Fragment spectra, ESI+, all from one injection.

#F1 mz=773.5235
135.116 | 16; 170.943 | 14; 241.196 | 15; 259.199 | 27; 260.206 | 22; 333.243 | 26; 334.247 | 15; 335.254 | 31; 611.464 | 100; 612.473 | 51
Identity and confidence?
Small ions: 135.116 C10H15+. No formula scored well. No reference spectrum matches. RT = 630 s

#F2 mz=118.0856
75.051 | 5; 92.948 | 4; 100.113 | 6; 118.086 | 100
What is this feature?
The ion is C5H12NO2+. This scan alone may not settle the call. RT = 587 s

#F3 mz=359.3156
83.086 | 9 "C6H11+"; 85.100 | 11; 95.084 | 27; 111.118 | 10; 123.118 | 9; 193.192 | 10; 267.267 | 94 "C18H35O+ (loss of C3H8O3)"; 268.274 | 24; 341.303 | 100 "C21H41O3+ (loss of H2O)"; 342.311 | 14
Identity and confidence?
The ion is C21H43O4+. This scan alone may not settle the call. RT = 621 s

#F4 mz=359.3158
83.083 | 19; 85.099 | 10; 123.116 | 18 "C9H15+"; 124.119 | 19; 254.885 | 12; 267.267 | 100 "C18H35O+ (loss of C3H8O3)"; 268.268 | 21; 341.250 | 25; 341.303 | 99 "C21H41O3+ (loss of H2O)"; 342.311 | 23
Identity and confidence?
Ion C21H43O4+, likely [M+H]+ of C21H42O4; structure open. Class: Glycerolipids. RT = 614 s

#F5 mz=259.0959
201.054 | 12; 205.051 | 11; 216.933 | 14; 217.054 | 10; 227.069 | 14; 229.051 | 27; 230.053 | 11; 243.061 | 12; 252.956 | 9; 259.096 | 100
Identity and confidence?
Best ion formula, uncertain: C15H15O4+. RT = 619 s

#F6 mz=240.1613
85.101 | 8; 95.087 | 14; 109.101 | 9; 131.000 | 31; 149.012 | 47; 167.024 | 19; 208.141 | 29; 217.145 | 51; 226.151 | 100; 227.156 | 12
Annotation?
No formula scored well. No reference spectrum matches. RT = 622 s

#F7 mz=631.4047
241.215 | 100 "C15H29O2+"; 242.219 | 17; 245.140 | 17; 331.221 | 25; 373.186 | 13 "C18H29O8+"; 427.306 | 37; 431.235 | 11; 551.441 | 19; 613.322 | 9; 613.392 | 24 "C33H57O10+ (loss of H2O)"
Best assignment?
Ion C33H59O11+, likely [M+H]+ of C33H58O11; structure open. Another ion of the same compound would help confirm this. RT = 602 s

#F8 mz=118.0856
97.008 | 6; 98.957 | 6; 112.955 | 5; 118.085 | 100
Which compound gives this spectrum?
The ion is C5H12NO2+. This scan alone may not settle the call. RT = 600 s

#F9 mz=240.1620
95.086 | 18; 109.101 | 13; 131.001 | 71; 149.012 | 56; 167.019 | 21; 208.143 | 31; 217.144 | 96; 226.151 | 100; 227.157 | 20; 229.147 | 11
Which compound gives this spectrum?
No formula scored well. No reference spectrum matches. RT = 625 s

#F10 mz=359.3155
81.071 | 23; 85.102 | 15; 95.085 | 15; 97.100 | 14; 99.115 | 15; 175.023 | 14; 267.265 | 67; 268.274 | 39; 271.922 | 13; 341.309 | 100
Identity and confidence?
The ion is C21H43O4+. RT = 613 s

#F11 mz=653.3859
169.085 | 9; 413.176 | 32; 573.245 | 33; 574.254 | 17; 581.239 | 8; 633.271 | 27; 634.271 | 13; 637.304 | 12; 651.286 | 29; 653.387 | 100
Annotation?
The ion is C33H58NaO11+. This scan alone may not settle the call. RT = 599 s

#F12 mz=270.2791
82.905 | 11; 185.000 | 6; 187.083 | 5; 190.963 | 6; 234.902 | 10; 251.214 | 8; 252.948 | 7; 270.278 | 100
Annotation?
Best ion formula, uncertain: C17H36NO+. This scan alone may not settle the call. RT = 605 s

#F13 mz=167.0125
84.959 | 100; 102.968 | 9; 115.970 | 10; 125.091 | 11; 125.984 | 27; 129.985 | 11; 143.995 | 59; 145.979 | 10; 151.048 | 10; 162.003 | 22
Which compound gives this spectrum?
Reads as inorganic or metal-containing ion. RT = 597 s

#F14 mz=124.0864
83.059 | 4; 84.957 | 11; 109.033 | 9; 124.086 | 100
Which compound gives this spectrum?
The ion is C6H10N3+. This scan alone may not settle the call. RT = 585 s

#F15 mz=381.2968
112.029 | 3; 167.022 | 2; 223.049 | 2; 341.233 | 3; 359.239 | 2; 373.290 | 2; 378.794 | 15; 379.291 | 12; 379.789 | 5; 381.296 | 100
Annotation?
The ion is C21H42NaO4+. Another ion of the same compound would help confirm this. RT = 622 s

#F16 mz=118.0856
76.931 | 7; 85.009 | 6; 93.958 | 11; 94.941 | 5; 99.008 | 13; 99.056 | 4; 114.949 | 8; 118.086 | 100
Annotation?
Best ion formula, uncertain: C5H12NO2+. This scan alone may not settle the call. RT = 613 s

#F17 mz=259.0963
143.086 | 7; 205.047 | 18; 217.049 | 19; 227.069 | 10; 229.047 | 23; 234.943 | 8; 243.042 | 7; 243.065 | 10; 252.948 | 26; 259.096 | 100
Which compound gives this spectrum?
Best ion formula, uncertain: C15H15O4+. RT = 584 s

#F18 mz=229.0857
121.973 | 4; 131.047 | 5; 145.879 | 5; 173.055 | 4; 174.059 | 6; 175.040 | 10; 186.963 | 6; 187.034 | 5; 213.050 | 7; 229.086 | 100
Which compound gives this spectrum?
The ion is C14H13O3+. This scan alone may not settle the call. RT = 609 s

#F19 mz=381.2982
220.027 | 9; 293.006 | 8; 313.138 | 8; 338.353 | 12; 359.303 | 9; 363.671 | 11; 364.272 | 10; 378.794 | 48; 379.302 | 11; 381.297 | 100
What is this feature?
Best ion formula, uncertain: C23H41O4+. This scan alone may not settle the call. RT = 614 s

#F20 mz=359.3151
85.101 | 14 "C6H13+"; 97.102 | 11; 109.100 | 11 "C8H13+"; 137.131 | 9; 267.268 | 100 "C18H35O+ (loss of C3H8O3)"; 268.271 | 12; 285.277 | 11 "C18H37O2+ (loss of C3H6O2)"; 341.305 | 90 "C21H41O3+ (loss of H2O)"; 342.306 | 26; 359.313 | 10 "C21H43O4+ (precursor)"
Best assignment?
Likely the lipid MG 18:0 (C21H42O4, [M+H]+). RT = 622 s

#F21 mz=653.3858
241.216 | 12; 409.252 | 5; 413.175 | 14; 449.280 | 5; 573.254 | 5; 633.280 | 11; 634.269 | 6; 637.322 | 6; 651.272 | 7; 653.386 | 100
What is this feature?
The ion is C33H58NaO11+. This scan alone may not settle the call. RT = 600 s

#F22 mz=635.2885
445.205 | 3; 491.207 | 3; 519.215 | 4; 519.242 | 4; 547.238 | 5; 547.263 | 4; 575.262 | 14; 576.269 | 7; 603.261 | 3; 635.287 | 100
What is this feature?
Precursor loses CH4O to 603.261. No formula scored well. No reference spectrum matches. RT = 626 s

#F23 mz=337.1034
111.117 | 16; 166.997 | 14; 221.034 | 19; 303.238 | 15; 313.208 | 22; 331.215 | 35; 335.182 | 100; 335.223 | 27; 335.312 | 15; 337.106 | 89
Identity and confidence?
Small ions: 111.117 C8H15+. No formula scored well. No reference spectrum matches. RT = 602 s

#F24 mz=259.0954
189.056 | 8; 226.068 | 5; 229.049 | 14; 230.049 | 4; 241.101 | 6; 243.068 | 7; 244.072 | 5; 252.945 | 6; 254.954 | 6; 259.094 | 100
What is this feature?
Best ion formula, uncertain: C15H15O4+. RT = 585 s

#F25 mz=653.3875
241.208 | 5; 242.222 | 4; 267.116 | 4 "C21H15+"; 409.254 | 2 "C21H38NaO6+"; 410.264 | 2; 413.180 | 22 "C20H29O9+"; 414.186 | 4 "C20H30O9+•"; 449.276 | 3; 453.212 | 6; 653.387 | 100 "C33H58NaO11+ (precursor)"
Annotation?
Ion C33H58NaO11+, likely [M+Na]+ of C33H58O11; structure open. This scan alone may not settle the call. RT = 600 s

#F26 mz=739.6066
186.926 | 5; 205.167 | 5; 299.908 | 5; 378.293 | 9; 381.296 | 100 "C21H42NaO4+"; 382.302 | 28; 383.298 | 8; 400.789 | 5; 477.005 | 5; 557.444 | 11
Identity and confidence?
The ion is C42H84NaO8+. This scan alone may not settle the call. RT = 625 s

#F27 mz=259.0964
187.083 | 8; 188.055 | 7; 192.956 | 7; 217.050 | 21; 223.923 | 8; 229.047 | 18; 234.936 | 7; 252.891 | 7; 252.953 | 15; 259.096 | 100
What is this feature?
Best ion formula, uncertain: C15H15O4+. RT = 617 s

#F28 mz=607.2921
433.201 | 5 "C28H25N4O+ (loss of C8H14O4)"; 447.218 | 6; 448.236 | 3 "C30H30N3O+ (loss of C6H9NO4)"; 460.224 | 3; 461.230 | 8 "C29H33O5+ (loss of C7H6N4)"; 533.254 | 16; 534.259 | 7; 535.266 | 9; 536.267 | 4; 607.290 | 100 "C36H39N4O5+ (precursor)"
Identity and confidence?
Ion C36H39N4O5+, likely [M+H]+ of C36H38N4O5; structure open. This scan alone may not settle the call. RT = 611 s

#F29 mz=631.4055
169.091 | 12; 187.096 | 11 "C9H15O4+"; 241.215 | 100 "C15H29O2+"; 242.216 | 14; 245.137 | 29 "C12H21O5+"; 246.141 | 11; 373.182 | 11; 427.301 | 17; 432.208 | 6; 613.387 | 13
What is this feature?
Best ion formula, uncertain: C33H59O11+. Another ion of the same compound would help confirm this. RT = 600 s

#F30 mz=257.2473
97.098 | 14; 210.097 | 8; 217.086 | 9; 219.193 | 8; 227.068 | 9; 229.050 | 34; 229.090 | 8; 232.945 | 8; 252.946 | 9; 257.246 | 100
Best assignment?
Best ion formula, uncertain: C16H33O2+. This scan alone may not settle the call. RT = 604 s

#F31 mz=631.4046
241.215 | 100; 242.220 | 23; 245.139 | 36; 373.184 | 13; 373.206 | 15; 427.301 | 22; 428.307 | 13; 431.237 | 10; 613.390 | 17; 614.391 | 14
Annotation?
The ion is C33H59O11+. Another ion of the same compound would help confirm this. RT = 601 s

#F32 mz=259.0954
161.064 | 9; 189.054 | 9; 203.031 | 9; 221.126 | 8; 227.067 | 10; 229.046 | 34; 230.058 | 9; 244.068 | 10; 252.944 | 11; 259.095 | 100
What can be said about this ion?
The ion is C15H15O4+. This scan alone may not settle the call. RT = 605 s

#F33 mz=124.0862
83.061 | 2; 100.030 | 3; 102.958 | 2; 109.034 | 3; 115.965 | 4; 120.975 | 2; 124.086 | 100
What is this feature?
Best ion formula, uncertain: C6H10N3+. This scan alone may not settle the call. RT = 616 s

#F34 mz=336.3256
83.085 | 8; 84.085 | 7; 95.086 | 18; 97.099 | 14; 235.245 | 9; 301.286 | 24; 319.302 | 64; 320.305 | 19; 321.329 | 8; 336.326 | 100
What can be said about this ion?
Best ion formula, uncertain: C22H42NO+. RT = 638 s

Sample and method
Source: Citrus sinensis
Acquired on: maXis 4G
Preparation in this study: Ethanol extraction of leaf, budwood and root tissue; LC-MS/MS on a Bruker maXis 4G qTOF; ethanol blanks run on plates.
This injection: genotype: rootstock 897 (Cleo x Flying Dragon Trifoliate); strain: Ruby Red scion; extract: ethanol; setting: orchard grove; disease rating: 2.5; material: Leaf
Dataset: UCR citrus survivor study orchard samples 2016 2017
